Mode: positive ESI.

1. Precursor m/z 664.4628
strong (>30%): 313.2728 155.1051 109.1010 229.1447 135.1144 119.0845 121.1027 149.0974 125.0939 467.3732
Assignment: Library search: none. Formula: undetermined. Fragments with one fitting formula: 109.1010 C8H13+. Retention 15.0 min.

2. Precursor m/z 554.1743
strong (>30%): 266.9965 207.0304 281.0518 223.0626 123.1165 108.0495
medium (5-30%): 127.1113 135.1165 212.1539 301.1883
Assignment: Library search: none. Formula: undetermined. Fragments with one fitting formula: 135.1165 C10H15+, 123.1165 C9H15+. Retention 15.0 min.

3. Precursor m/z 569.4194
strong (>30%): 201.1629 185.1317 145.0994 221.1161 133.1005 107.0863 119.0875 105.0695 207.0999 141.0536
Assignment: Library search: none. Formula: undetermined. Fragments with one fitting formula: 133.1005 C10H13+, 107.0863 C8H11+, 105.0695 C8H9+. Retention 15.0 min.

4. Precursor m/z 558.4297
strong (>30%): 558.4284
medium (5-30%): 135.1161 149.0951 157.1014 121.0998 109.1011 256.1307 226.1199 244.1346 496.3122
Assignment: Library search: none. Formula: undetermined. Fragments with one fitting formula: 157.1014 C12H13+, 135.1161 C10H15+, 109.1011 C8H13+. Retention 15.0 min.

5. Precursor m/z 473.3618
strong (>30%): 107.0847 [C8H11+] 147.1158 [C11H15+] 109.1011 [C8H13+] 119.0852 [C9H11+] 121.1001 [C9H13+] 159.0788 [C11H11O+]
medium (5-30%): 135.1143 213.1631 [C16H21+] 163.0397 [C9H7O3+] 105.0681 [C8H9+]
Assignment: C30H49O4+; most likely C30H48O4 as [M+H]+. No structure assigned. Confidence 0.83. Retention 15.0 min.

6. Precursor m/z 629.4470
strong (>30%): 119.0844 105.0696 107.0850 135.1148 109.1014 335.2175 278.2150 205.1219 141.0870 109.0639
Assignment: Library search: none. Formula: undetermined. Fragments with one fitting formula: 109.1014 C8H13+, 107.0850 C8H11+, 105.0696 C8H9+. Retention 15.0 min.

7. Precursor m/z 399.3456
strong (>30%): 105.0697 [C8H9+]
medium (5-30%): 147.1166 [C11H15+] 101.0615 111.0439 [C6H7O2+] 153.1261 [C10H17O+] 108.0456 120.0857 107.0883 159.1209 121.0995 [C9H13+]
Assignment: Ion formula probably C24H47O4+. The call may need more than this one scan. Confidence 0.70. Retention 15.1 min.
Ranked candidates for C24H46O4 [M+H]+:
bis(7-methyloctyl) hexanedioate, CC(C)CCCCCCOC(=O)CCCCC(=O)OCCCCCCC(C)C: 0.10
none of these: 0.90

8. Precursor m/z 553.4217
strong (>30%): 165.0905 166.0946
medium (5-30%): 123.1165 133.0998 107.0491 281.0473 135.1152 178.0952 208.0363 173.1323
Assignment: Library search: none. Formula: undetermined. Fragments with one fitting formula: 173.1323 C13H17+, 123.1165 C9H15+. Retention 15.1 min.

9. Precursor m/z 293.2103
strong (>30%): 105.0695 [C8H9+ (loss of C10H20O3)] 119.0841 [C9H11+ (loss of C9H18O3)] 109.0620 142.0784 219.0743 109.1012 [C8H13+ (loss of C10H16O3)] 107.0848 [C8H11+ (loss of C10H18O3)]
medium (5-30%): 143.0888 121.0994 [C9H13+ (loss of C9H16O3)] 131.0860 [C10H11+ (loss of C8H18O3)]
Assignment: Ion formula probably C18H29O3+. Confidence 0.74. Retention 15.1 min.

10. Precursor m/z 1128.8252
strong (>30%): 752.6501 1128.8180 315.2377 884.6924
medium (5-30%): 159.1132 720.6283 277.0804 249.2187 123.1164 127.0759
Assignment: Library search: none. Formula: undetermined. Fragments with one fitting formula: 127.0759 C7H11O2+, 123.1164 C9H15+. Retention 15.1 min.

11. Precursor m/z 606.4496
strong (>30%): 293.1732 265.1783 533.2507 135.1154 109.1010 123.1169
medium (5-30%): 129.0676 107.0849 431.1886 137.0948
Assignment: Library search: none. Formula: undetermined. Fragments with one fitting formula: 123.1169 C9H15+, 109.1010 C8H13+. Retention 15.1 min.

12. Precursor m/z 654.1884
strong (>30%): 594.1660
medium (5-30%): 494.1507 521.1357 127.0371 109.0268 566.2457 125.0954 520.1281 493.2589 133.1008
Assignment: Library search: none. Formula: undetermined. Mass differences fit C2H4O2 to 594.1660. Fragments with one fitting formula: 133.1008 C10H13+. Retention 15.1 min.

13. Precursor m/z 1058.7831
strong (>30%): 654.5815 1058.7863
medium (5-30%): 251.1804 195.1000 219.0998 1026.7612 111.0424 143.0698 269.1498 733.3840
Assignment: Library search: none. Formula: undetermined. Retention 15.1 min.

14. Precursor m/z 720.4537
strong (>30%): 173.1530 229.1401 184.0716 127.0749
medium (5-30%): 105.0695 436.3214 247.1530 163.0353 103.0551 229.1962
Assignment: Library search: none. Formula: undetermined. Fragments with one fitting formula: 105.0695 C8H9+. Retention 15.1 min.

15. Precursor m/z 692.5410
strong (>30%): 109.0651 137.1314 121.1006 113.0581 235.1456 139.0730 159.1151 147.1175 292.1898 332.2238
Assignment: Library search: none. Formula: undetermined. Fragments with one fitting formula: 121.1006 C9H13+. Retention 15.2 min.

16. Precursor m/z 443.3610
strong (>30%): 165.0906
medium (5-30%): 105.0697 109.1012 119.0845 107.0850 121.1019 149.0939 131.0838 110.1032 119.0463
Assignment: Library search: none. Tentative formulas, best first: C28H47N2O2+ (score 0.17, explains 82%). Fragments with one fitting formula: 121.1019 C9H13+, 109.1012 C8H13+, 107.0850 C8H11+, 105.0697 C8H9+. Retention 15.2 min.

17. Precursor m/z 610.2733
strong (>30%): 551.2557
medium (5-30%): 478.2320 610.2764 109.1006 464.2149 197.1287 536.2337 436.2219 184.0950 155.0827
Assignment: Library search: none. Formula: undetermined. Mass differences fit C5H8O4 to 478.2320, C6H10O4 to 464.2149. Fragments with one fitting formula: 109.1006 C8H13+. Retention 15.2 min.

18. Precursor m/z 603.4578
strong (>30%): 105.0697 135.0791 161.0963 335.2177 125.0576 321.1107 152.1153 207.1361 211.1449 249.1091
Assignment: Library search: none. Tentative formulas, best first: C35H64NaO6+ (score 0.09, explains 91%). Fragments with one fitting formula: 105.0697 C8H9+. Retention 15.2 min.

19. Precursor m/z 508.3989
strong (>30%): 121.0997 [C9H13+] 109.1018 [C8H13+] 168.1028 [C9H14NO2+] 105.0695 [C8H9+] 125.0962 [C8H13O+] 107.0848 [C8H11+] 119.0856 [C9H11+] 173.1322 [C13H17+] 182.0836 161.1300
Assignment: Ion formula probably C30H54NO5+. Confidence 0.85. Retention 15.2 min.

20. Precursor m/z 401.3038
strong (>30%): 123.0793 [C8H11O+]
medium (5-30%): 127.0372 [C6H7O3+] 109.0640 [C7H9O+] 161.0943 [C11H13O+] 107.0851 [C8H11+] 238.2454 105.0695 [C8H9+] 111.0817 109.1009 [C8H13+] 216.0910
Assignment: Ion formula probably C26H41O3+. Confidence 0.68. Retention 15.2 min.
Ranked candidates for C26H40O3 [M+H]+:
COC1(OC2CCC3C4CCC5=CC(=O)CCC5(C)C4CCC23C)CCCCC1: 0.17
CC(CCCCC(=O)O)C1CCC2C3CCC4=CC(=O)CCC4(C)C3CCC12C: 0.12
CC(C)CC(=O)OC(C)C1CCC2C3CCC4=CC(=O)CCC4(C)C3CCC12C: 0.05
CCOC(=O)CCC(C)C1CCC2C3CCC4=CC(=O)CCC4(C)C3CCC12C: 0.05
CC(CCC(C)C1CCC2C3CCC4=CC(=O)CCC4(C)C3CCC12C)C(=O)O: 0.04
none of these: 0.57

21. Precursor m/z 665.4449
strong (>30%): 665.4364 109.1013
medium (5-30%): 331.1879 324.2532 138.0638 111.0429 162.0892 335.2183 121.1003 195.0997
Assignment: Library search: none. Formula: undetermined. Fragments with one fitting formula: 109.1013 C8H13+. Retention 15.2 min.

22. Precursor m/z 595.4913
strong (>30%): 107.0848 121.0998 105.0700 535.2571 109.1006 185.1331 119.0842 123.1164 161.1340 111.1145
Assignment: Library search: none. Formula: undetermined. Fragments with one fitting formula: 123.1164 C9H15+, 109.1006 C8H13+, 105.0700 C8H9+. Retention 15.2 min.

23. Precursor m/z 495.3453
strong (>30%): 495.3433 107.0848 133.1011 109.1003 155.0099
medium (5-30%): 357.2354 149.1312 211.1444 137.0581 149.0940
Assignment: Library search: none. Formula: undetermined. Fragments with one fitting formula: 133.1011 C10H13+. Retention 15.2 min.

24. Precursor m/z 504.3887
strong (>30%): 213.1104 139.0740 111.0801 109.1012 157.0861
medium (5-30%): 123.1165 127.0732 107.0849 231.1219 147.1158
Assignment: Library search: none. Tentative formulas, best first: C27H54NO7+ (score 0.56, explains 85%). Under C27H54NO7+: main product ions: 231.1219 C11H19O5+, 213.1104 C11H17O4+, 157.0861 C8H13O3+, 147.1158 C11H15+, 139.0740 C8H11O2+, 123.1165 C9H15+, 111.0801 C7H11O+, 109.1012 C8H13+, 107.0849 C8H11+. Retention 15.3 min.

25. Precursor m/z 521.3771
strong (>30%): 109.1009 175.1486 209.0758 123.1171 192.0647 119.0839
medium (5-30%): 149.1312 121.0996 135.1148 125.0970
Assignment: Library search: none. Formula: undetermined. Fragments with one fitting formula: 125.0970 C8H13O+, 123.1171 C9H15+, 109.1009 C8H13+. Retention 15.3 min.

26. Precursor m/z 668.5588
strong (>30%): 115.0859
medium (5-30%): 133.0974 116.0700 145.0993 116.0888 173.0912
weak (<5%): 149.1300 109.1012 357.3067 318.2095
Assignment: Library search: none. Formula: undetermined. Fragments with one fitting formula: 116.0700 C5H10NO2+, 115.0859 C5H11N2O+. Retention 15.3 min.

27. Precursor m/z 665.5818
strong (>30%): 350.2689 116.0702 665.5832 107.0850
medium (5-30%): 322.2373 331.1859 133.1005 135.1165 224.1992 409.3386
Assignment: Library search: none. Formula: undetermined. Fragments with one fitting formula: 135.1165 C10H15+, 133.1005 C10H13+, 116.0702 C5H10NO2+, 107.0850 C8H11+. Retention 15.3 min.

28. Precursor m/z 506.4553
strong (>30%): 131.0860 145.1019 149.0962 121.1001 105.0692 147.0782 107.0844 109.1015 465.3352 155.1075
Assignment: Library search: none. Tentative formulas, best first: C32H60NO3+ (score 0.70, explains 70%). Under C32H60NO3+: fragment formulas: 155.1075 C9H15O2+, 149.0962 C10H13O+, 145.1019 C11H13+, 131.0860 C10H11+, 121.1001 C9H13+, 109.1015 C8H13+, 107.0844 C8H11+, 105.0692 C8H9+. Retention 15.3 min.

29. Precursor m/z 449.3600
strong (>30%): 107.0851 [C8H11+] 109.1009 [C8H13+] 105.0691 [C8H9+] 117.0703 [C9H9+] 121.1005 [C9H13+] 179.1059 [C11H15O2+] 265.2224 135.1143 161.1331 [C12H17+] 124.0388
Assignment: Ion formula probably C28H49O4+. Another ion of the same compound would help confirm this. Confidence 0.72. Retention 15.3 min.

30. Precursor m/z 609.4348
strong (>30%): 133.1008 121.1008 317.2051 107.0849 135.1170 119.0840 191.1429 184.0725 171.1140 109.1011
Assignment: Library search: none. Formula: undetermined. Fragments with one fitting formula: 135.1170 C10H15+, 133.1008 C10H13+, 121.1008 C9H13+, 109.1011 C8H13+. Retention 15.4 min.

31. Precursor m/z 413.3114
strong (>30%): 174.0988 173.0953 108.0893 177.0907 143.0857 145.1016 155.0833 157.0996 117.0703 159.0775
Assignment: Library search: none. Formula: undetermined. Fragments with one fitting formula: 145.1016 C11H13+, 143.0857 C11H11+, 117.0703 C9H9+. Retention 15.4 min.

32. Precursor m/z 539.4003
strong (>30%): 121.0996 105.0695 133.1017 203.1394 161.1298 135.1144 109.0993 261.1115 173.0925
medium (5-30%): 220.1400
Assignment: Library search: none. Formula: undetermined. Fragments with one fitting formula: 133.1017 C10H13+, 105.0695 C8H9+. Retention 15.4 min.

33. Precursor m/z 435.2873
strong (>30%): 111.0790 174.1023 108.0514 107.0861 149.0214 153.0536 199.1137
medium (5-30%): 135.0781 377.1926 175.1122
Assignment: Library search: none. Formula: undetermined. Fragments with one fitting formula: 107.0861 C8H11+. Retention 15.4 min.

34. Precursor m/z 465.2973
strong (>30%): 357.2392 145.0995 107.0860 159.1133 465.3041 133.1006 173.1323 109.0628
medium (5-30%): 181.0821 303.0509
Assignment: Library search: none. Formula: undetermined. Fragments with one fitting formula: 173.1323 C13H17+, 133.1006 C10H13+, 107.0860 C8H11+. Retention 15.4 min.

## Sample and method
Species: Oldenlandia diffusa
Mass spectrometer: 6545 Q-TOF LC/MS
Preparation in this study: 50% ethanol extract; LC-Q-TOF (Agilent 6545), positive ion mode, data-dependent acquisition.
Study design: Herbal medicine extract of Oldenlandia diffusa (BHSSC) was prepared with 50% ethanol and profiled by LC-Q-TOF in positive ion mode. Five replicate data-dependent acquisition runs are provided with no comparison groups.
Material: herbal medicine (traditional Chinese medicine) extract
Extract: 50% ethanol
Study: TCM BHSSC 50% EtOH extract Positive ion data
MassIVE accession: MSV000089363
